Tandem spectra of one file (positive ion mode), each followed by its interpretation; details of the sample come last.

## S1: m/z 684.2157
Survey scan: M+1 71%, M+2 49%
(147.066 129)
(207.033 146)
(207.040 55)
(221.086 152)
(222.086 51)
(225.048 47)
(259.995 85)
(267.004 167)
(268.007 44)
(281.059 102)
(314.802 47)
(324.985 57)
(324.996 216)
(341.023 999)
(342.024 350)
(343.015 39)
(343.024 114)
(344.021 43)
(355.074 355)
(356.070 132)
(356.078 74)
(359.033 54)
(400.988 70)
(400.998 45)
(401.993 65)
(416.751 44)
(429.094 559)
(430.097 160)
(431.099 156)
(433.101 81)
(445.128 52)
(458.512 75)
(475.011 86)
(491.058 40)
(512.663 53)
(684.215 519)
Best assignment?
Formula candidates: C30H38NO17+ (93% of fragment height); C41H34NO9+ (97% of fragment height). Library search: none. RT 475 s. Energy setting: 15.

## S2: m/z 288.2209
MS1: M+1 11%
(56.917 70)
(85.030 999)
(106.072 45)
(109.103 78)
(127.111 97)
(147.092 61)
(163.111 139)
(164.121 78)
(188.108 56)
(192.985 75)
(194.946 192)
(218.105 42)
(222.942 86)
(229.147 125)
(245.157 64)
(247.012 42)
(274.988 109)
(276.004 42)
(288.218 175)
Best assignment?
Neutral losses: C3H9N to 229.147. Low-mass fragments fit 85.030 C4H5O2+. Formula: undetermined. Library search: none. RT 386 s. Energy setting: 15.

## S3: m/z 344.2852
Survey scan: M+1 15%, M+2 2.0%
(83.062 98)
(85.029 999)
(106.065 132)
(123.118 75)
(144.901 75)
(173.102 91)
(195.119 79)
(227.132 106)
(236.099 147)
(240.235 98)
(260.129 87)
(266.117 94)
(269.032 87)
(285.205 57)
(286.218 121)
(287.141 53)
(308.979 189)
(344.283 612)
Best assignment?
Low-mass fragments fit 123.118 C9H15+, 85.029 C4H5O2+. Formula: undetermined. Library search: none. RT 308 s. Energy setting: 15.

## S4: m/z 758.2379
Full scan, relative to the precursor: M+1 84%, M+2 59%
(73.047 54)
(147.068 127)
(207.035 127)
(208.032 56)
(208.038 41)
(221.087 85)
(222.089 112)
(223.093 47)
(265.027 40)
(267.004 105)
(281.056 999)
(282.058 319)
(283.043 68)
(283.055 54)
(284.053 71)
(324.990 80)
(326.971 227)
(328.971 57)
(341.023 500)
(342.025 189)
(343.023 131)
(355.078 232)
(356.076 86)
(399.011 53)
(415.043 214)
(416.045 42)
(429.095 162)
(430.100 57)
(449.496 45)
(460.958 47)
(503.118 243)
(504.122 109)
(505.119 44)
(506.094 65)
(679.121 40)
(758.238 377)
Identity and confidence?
Likely siloxane background ion. A better scan would help confirm this. RT 450 s. Energy setting: 15.

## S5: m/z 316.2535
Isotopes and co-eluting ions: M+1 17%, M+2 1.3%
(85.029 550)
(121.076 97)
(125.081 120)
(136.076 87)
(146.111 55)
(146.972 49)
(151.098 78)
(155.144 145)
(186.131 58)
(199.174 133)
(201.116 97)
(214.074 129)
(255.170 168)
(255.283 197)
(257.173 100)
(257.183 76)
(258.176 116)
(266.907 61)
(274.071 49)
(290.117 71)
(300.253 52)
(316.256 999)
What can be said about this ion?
Low-mass fragments fit 85.029 C4H5O2+. Formula: undetermined. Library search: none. RT 403 s. Energy setting: 15.

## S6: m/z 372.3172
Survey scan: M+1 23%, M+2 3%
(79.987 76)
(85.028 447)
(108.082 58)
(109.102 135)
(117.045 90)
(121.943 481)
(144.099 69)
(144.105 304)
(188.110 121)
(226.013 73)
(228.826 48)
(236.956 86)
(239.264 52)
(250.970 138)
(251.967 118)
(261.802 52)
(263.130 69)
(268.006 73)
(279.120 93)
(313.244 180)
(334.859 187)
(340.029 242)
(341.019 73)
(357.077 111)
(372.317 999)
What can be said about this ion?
Neutral losses: C3H9N to 313.244. Low-mass fragments fit 109.102 C8H13+. Formula: undetermined. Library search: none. RT 338 s. Energy setting: 15.

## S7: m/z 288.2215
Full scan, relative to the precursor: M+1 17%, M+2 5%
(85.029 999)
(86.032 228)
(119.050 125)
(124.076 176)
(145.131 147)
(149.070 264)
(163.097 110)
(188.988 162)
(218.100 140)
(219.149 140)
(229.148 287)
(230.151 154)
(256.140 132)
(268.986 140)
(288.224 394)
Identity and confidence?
Neutral losses: C3H9N to 229.148. Low-mass fragments fit 85.029 C4H5O2+. Formula: undetermined. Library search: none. RT 336 s. Energy setting: 15.

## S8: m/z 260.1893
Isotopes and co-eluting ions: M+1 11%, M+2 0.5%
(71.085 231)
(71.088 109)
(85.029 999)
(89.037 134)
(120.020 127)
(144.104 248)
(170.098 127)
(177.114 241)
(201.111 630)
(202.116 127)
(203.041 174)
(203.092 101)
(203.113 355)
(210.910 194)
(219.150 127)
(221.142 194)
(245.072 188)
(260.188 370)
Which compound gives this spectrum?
Low-mass fragments fit 85.029 C4H5O2+, 71.085 C5H11+. Formula: undetermined. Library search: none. RT 379 s. Energy setting: 15.

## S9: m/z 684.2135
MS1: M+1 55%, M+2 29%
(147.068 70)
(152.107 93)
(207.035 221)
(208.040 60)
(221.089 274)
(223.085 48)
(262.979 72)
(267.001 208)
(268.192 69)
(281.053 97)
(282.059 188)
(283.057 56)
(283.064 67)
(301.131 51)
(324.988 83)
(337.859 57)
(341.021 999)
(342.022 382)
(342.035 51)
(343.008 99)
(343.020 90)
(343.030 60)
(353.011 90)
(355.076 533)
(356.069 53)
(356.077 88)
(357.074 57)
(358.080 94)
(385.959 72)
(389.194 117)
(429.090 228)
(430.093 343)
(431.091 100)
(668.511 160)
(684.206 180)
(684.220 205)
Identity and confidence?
Formula candidates: C30H38NO17+ (95% of fragment height); C41H35NO7P+ (95% of fragment height). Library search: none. RT 552 s. Energy setting: 15.

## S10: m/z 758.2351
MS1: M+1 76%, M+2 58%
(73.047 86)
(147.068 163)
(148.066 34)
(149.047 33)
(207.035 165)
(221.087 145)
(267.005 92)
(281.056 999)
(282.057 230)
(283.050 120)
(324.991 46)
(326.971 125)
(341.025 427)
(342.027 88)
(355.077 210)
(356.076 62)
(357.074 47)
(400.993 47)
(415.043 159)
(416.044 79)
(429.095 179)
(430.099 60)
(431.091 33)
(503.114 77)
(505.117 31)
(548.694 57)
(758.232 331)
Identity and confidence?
Formula: undetermined. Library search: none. RT 328 s. Energy setting: 15.

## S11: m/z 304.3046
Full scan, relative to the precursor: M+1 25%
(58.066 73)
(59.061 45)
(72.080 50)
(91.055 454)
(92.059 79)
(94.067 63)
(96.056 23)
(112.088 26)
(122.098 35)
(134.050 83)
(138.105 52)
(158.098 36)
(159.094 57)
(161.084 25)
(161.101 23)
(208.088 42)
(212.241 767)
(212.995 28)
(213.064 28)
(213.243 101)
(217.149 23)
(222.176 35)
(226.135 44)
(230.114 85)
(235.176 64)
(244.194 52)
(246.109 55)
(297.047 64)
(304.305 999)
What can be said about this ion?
Low-mass fragments fit 72.080 C4H10N+, 59.061 C2H7N2+, 58.066 C3H8N+. Formula: undetermined. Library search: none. RT 471 s. Energy setting: 15.

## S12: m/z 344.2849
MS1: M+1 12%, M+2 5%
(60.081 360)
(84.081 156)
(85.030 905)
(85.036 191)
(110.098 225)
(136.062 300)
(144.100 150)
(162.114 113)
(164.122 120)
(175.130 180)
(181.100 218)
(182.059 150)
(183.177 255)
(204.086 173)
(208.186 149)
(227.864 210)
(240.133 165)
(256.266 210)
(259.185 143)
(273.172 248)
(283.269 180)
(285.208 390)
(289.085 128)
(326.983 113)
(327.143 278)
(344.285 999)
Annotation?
Low-mass fragments fit 110.098 C7H12N+, 85.030 C4H5O2+, 84.081 C5H10N+, 60.081 C3H10N+. Commonly read as 85.030 (the acylcarnitine marker), 84.081 (lysine or pipecolate immonium), though other structures fit. Formula: undetermined. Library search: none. RT 340 s. Energy setting: 15.

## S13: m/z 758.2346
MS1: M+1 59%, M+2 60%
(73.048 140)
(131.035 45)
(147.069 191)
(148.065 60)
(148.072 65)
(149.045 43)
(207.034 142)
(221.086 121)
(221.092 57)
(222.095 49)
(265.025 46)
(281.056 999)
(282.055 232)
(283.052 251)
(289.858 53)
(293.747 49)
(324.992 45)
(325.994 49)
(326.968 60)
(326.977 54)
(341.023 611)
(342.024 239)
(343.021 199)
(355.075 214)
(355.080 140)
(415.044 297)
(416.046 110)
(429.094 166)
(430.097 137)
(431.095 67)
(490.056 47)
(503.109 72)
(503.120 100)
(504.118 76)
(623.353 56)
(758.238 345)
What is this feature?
Formula candidates: C47H36NO9+ (96% of fragment height). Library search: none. RT 496 s. Energy setting: 15.

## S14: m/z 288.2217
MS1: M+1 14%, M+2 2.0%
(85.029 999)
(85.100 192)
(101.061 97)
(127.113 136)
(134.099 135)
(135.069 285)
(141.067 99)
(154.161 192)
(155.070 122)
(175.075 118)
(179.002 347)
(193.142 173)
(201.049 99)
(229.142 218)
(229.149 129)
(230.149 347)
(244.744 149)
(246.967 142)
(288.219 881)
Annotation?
Neutral losses: C3H9N to 229.149. Low-mass fragments fit 85.100 C6H13+, 85.029 C4H5O2+. Formula: undetermined. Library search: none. RT 364 s. Energy setting: 15.

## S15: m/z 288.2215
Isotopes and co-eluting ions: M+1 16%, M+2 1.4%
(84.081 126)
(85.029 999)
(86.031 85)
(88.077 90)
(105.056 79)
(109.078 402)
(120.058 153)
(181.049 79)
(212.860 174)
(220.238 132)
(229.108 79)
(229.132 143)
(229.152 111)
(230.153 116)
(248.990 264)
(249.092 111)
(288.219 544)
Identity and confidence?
Low-mass fragments fit 88.077 C4H10NO+, 85.029 C4H5O2+, 84.081 C5H10N+. Formula: undetermined. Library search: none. RT 414 s. Energy setting: 15.

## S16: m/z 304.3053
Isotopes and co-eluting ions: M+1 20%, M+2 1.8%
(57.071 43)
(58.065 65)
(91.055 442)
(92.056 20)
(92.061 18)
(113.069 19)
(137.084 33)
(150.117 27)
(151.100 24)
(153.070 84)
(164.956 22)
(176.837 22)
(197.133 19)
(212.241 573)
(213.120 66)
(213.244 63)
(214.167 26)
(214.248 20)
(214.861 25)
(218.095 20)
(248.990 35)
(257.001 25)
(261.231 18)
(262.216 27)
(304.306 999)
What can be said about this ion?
Low-mass fragments fit 58.065 C3H8N+, 57.071 C4H9+. Formula: undetermined. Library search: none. RT 360 s. Energy setting: 15.

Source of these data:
MS platform: Waters SYNAPT G2-S
